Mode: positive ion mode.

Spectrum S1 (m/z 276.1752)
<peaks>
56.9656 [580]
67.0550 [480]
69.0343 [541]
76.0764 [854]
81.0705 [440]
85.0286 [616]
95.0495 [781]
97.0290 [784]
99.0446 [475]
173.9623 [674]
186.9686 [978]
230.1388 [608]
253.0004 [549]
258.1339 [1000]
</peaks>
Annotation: Reads as inorganic or metal-containing ion. This scan alone may not settle the call. RT 0.5 min.

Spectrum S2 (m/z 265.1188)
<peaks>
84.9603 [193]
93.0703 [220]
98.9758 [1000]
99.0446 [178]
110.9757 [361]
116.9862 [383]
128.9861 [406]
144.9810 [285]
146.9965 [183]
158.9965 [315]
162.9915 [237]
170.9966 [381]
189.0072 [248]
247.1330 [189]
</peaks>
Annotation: The ion is C13H17N2O4+. This scan alone may not settle the call. Much of the strong signal is not assigned to this ion. RT 0.5 min.

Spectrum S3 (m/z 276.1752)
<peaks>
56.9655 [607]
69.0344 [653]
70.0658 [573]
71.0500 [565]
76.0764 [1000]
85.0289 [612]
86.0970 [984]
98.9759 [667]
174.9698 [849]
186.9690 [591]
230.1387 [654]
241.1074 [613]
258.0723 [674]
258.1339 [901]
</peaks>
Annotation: Reads as inorganic or metal-containing ion. This scan alone may not settle the call. RT 0.5 min.

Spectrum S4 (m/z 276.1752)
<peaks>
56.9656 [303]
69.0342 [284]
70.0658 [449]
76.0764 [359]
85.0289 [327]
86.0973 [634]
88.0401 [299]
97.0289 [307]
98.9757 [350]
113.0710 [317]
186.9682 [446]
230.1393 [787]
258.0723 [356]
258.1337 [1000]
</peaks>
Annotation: Reads as inorganic or metal-containing ion. This scan alone may not settle the call. RT 0.5 min.

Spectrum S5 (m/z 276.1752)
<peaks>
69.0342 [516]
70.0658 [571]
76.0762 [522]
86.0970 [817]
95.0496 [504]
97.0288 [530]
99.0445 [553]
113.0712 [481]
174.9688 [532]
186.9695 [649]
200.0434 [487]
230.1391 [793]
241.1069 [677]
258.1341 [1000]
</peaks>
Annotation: Reads as inorganic or metal-containing ion. This scan alone may not settle the call. RT 0.5 min.

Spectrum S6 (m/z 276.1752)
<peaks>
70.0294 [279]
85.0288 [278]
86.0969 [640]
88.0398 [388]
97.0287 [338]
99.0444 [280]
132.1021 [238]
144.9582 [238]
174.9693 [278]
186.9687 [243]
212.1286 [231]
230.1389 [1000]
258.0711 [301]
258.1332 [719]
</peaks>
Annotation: Reads as inorganic or metal-containing ion. This scan alone may not settle the call. RT 0.5 min.

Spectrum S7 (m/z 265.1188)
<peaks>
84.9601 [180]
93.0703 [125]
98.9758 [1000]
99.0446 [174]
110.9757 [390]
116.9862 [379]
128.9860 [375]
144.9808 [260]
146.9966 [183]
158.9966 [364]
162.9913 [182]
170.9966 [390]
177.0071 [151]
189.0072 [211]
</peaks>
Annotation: The ion is C13H17N2O4+. This scan alone may not settle the call. Much of the strong signal is not assigned to this ion. RT 0.5 min.

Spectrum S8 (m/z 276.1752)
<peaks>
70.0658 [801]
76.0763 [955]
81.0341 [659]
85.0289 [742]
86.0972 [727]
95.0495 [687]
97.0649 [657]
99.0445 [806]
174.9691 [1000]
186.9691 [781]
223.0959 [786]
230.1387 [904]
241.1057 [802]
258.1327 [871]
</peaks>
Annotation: Reads as inorganic or metal-containing ion. This scan alone may not settle the call. RT 0.5 min.

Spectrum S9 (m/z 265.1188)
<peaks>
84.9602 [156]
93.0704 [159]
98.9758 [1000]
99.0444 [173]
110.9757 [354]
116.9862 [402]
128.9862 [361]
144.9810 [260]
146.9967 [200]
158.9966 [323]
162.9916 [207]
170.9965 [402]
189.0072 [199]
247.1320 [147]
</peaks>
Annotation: The ion is C13H17N2O4+. This scan alone may not settle the call. Much of the strong signal is not assigned to this ion. RT 0.5 min.

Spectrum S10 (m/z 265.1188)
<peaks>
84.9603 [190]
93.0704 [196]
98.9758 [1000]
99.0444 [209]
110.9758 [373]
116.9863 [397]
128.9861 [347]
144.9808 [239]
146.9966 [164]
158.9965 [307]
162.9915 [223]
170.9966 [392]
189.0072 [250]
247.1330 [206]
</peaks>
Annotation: The ion is C13H17N2O4+. This scan alone may not settle the call. Much of the strong signal is not assigned to this ion. RT 0.5 min.

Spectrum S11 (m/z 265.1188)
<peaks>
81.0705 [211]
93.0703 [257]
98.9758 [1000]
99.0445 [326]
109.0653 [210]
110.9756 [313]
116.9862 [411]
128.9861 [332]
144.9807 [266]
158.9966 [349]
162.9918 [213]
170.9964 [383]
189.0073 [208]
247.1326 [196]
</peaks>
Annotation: The ion is C13H17N2O4+. This scan alone may not settle the call. RT 0.5 min.

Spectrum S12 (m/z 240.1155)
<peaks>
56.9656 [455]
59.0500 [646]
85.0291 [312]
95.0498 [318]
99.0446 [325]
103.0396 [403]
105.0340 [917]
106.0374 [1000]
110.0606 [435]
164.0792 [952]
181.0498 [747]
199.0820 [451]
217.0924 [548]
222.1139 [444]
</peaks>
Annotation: Reads as metal adduct ion. This scan alone may not settle the call. RT 0.5 min.

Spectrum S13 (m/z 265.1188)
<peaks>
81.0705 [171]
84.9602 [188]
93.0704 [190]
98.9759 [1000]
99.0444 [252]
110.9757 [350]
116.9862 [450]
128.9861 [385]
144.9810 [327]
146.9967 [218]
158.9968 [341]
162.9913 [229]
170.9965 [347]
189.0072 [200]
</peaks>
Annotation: The ion is C13H17N2O4+. This scan alone may not settle the call. Much of the strong signal is not assigned to this ion. RT 0.5 min.

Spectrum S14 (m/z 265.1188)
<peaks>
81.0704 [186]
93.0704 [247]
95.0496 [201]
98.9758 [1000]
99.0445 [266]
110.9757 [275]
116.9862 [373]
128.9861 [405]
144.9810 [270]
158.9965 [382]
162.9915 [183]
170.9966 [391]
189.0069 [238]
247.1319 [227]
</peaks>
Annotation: The ion is C13H17N2O4+. This scan alone may not settle the call. RT 0.5 min.

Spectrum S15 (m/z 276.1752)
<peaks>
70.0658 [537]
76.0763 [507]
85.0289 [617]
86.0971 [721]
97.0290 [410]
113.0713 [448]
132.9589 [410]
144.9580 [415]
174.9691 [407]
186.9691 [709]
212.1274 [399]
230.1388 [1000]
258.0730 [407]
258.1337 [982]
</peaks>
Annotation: Reads as inorganic or metal-containing ion. This scan alone may not settle the call. RT 0.5 min.

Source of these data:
Source given for the study: chemicals
Acquired on: Q Exactive Plus
Study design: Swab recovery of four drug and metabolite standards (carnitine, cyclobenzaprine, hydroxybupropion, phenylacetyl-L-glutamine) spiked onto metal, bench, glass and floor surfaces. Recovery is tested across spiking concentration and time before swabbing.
Material: carnitine
Time: 10080 min
Setting: Floor surface
Dose: 10 uM
Data set: Swabbing Project Massive Documents data
